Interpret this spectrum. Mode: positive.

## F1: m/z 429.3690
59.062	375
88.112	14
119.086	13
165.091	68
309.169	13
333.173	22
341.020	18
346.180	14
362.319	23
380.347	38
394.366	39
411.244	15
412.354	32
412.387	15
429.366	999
Ion formula C24H49N2O4+; adduct and structure open. This ion alone may not settle the call. RT = 4.2 min

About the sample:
Sample: run type: pooled QC; method: positive mode QTOF lipidomics
Title: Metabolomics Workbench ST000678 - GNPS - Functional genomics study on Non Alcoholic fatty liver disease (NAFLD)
